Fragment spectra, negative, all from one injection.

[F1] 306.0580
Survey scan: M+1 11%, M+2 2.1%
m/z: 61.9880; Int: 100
Tentative formulas, best first: C9H12N3O9- (58% of fragment height). It comes off at 2.5 min. Energy setting: 35.

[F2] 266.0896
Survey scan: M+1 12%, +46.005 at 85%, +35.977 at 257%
m/z: 59.0134; Int: 4 = C2H3O2- / m/z: 60.8943; Int: 5 / m/z: 71.0736; Int: 5 / m/z: 78.9910; Int: 5 / m/z: 92.9275; Int: 7 / m/z: 134.0468; Int: 100 = C5H4N5- / m/z: 135.0307; Int: 6 = C5H3N4O- / m/z: 198.9403; Int: 5
Tentatively Adenosine, Nc1ncnc2c1ncn2C1OC(CO)C(O)C1O or a related isomer (C10H13N5O4, [M-H]-). (p = 0.50). It comes off at 2.6 min. Energy setting: 35.
Possible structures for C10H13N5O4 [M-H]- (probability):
- Adenosine, Nc1ncnc2c1ncn2C1OC(CO)C(O)C1O 0.20
- Nc1ncnc2c1ncn2C(CO)OC(C=O)CO 0.06
- other 0.74

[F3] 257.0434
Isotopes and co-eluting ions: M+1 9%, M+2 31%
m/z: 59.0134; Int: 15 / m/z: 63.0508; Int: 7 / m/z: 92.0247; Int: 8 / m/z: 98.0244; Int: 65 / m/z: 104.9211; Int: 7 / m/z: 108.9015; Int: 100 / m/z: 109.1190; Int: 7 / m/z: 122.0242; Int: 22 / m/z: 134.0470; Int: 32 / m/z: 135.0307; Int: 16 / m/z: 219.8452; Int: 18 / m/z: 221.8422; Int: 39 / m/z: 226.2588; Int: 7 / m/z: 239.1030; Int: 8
Likely inorganic or metal-containing ion. (p = 0.80). It comes off at 2.5 min. Energy setting: 35.

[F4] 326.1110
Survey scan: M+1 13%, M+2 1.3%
m/z: 59.0135; Int: 5 = C2H3O2- / m/z: 134.0468; Int: 100 = C5H4N5- deprotonated adenine
Likely Adenosine, Nc1ncnc2c1ncn2C1OC(CO)C(O)C1O (C10H13N5O4, [M+CH3COO]-). Likely class: Purine nucleosides. (p = 0.72). It comes off at 2.6 min. Energy setting: 35.
Possible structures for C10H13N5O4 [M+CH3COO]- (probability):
- Adenosine, Nc1ncnc2c1ncn2C1OC(CO)C(O)C1O 0.72
- other 0.28

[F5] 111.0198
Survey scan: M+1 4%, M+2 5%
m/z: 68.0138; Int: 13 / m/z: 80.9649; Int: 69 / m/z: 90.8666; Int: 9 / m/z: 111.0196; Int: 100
Ion formula probably C4H3N2O2-. A better scan would help confirm this. It comes off at 2.5 min. Energy setting: 35.

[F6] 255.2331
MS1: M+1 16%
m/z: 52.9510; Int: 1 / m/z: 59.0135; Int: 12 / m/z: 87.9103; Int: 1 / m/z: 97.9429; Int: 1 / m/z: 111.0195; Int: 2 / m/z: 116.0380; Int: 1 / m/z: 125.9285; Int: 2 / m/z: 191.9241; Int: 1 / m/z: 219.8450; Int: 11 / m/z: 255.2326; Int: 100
Likely formula C16H32O2 ([M-H]-, ion C16H31O2-). It comes off at 2.5 min. Energy setting: 35.

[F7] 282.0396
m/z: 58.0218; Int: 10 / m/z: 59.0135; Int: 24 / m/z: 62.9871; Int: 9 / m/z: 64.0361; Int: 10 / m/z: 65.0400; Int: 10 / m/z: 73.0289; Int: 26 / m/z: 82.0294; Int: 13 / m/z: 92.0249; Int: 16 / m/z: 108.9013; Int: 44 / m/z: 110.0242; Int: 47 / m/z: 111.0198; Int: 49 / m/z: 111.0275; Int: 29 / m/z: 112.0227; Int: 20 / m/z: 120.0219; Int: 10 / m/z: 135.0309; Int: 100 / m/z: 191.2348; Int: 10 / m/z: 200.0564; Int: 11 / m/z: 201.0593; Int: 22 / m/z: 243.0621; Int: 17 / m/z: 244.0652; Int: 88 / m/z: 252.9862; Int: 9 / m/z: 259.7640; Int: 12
Unknown. It comes off at 2.6 min. Energy setting: 35.

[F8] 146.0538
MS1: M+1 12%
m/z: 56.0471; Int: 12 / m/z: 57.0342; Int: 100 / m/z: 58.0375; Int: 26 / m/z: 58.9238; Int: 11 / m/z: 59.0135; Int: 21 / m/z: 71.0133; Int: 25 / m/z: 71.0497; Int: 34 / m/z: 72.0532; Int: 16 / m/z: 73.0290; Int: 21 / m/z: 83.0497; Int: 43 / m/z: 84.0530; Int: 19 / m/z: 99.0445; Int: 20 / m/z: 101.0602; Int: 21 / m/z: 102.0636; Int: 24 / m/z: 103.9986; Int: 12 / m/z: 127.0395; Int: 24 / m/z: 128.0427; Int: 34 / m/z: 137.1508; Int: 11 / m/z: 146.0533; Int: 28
Ion formula probably C6H9O4-. What was isolated is the M+1 isotope of that ion. (p = 0.87). It comes off at 2.5 min. Energy setting: 35.

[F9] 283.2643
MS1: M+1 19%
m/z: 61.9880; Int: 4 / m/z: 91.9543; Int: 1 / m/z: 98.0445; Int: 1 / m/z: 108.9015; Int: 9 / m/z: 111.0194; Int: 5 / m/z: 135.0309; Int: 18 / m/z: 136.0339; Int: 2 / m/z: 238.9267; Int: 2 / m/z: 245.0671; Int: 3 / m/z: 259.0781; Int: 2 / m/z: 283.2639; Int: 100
Composition C18H35O2-; not identified further. It comes off at 2.5 min. Energy setting: 35.

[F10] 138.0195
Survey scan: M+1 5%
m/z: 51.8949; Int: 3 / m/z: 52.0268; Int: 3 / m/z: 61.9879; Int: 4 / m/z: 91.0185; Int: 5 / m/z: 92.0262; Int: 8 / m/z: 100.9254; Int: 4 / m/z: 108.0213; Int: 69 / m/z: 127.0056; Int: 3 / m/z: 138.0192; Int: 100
Composition C6H4NO3-; not identified further. It comes off at 2.5 min. Energy setting: 35.

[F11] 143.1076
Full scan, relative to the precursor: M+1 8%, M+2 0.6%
m/z: 59.0135; Int: 100 = C2H3O2- / m/z: 143.1073; Int: 46 = C8H15O2- (precursor)
Likely formula C8H16O2 ([M-H]-, ion C8H15O2-). (p = 0.82). It comes off at 2.6 min. Energy setting: 35.
Possible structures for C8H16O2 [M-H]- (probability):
- Hexyl acetate, CCCCCCOC(C)=O 0.25
- other 0.75

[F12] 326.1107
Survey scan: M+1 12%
m/z: 59.0135; Int: 5 = C2H3O2- / m/z: 134.0468; Int: 100 = C5H4N5- deprotonated adenine
Likely Adenosine, Nc1ncnc2c1ncn2C1OC(CO)C(O)C1O (C10H13N5O4, [M+CH3COO]-). Likely class: Purine nucleosides. (p = 0.72). It comes off at 2.5 min. Energy setting: 35.
Possible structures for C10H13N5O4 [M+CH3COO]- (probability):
- Adenosine, Nc1ncnc2c1ncn2C1OC(CO)C(O)C1O 0.72
- other 0.28

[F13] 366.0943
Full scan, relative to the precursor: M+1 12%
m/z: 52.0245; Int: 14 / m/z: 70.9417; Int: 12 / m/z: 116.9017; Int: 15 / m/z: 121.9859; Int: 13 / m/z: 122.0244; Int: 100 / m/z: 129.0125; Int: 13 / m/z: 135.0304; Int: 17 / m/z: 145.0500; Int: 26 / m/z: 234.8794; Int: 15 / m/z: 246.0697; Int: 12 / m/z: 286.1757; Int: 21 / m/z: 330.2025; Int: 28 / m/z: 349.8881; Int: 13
No confident match or formula. It comes off at 2.6 min. Energy setting: 35.

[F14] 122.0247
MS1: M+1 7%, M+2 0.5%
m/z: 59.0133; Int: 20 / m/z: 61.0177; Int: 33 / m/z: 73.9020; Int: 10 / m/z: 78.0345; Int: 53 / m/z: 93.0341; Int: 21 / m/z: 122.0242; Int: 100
Likely formula C6H5NO2 ([M-H]-, ion C6H4NO2-). It comes off at 2.6 min. Energy setting: 35.

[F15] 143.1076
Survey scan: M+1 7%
m/z: 59.0135; Int: 100 = C2H3O2- / m/z: 143.1073; Int: 42 = C8H15O2- (precursor)
Likely formula C8H16O2 ([M-H]-, ion C8H15O2-). (p = 0.81). It comes off at 2.5 min. Energy setting: 35.
Possible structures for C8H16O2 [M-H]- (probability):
- Hexyl acetate, CCCCCCOC(C)=O 0.25
- other 0.75

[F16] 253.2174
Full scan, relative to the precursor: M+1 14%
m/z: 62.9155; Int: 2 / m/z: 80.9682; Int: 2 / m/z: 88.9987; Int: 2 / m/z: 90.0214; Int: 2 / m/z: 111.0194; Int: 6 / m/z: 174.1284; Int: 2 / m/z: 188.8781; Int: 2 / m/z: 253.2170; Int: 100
Ion formula probably C16H29O2-. It comes off at 2.5 min. Energy setting: 35.

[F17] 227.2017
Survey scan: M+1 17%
m/z: 56.8949; Int: 3 / m/z: 59.0134; Int: 10 = C2H3O2- / m/z: 79.1112; Int: 3 / m/z: 85.1209; Int: 2 / m/z: 227.2013; Int: 100 = C14H27O2- (precursor)
Likely formula C14H28O2 ([M-H]-, ion C14H27O2-). (p = 0.76). It comes off at 2.5 min. Energy setting: 35.
Possible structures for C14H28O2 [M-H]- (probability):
- Dodecyl acetate, CCCCCCCCCCCCOC(C)=O 0.25
- dodecan-6-yl acetate, CCCCCCC(CCCCC)OC(C)=O 0.04
- 10-methylundecyl acetate, CC(=O)OCCCCCCCCCC(C)C 0.03
- other 0.68

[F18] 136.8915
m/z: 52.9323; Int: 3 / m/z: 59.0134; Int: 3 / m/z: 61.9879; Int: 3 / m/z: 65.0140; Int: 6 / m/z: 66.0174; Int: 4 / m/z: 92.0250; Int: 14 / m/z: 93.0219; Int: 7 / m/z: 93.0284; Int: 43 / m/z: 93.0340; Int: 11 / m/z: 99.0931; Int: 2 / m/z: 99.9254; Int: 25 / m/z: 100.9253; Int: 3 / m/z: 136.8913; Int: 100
Likely inorganic or metal-containing ion. A better scan would help confirm this. (p = 0.78). It comes off at 2.5 min. Energy setting: 35.

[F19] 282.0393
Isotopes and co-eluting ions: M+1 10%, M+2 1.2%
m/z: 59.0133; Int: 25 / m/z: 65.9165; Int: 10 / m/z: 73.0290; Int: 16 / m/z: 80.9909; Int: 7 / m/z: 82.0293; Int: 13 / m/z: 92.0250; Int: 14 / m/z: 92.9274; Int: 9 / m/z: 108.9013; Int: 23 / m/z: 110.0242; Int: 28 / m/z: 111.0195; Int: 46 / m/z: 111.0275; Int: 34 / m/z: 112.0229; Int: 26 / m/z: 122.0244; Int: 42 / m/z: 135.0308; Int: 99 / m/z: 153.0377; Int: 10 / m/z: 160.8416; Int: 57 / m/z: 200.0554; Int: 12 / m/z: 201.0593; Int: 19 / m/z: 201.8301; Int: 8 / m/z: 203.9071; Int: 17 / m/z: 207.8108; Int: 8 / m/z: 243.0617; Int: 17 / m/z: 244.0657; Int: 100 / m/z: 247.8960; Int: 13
No annotation. It comes off at 2.5 min. Energy setting: 35.

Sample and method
Source: Vibrio cholerae
Acquired on: Thermo Fusion Orbitrap
Material: bacterial cells
Method: hilic neg
Strain: N16961 background
Data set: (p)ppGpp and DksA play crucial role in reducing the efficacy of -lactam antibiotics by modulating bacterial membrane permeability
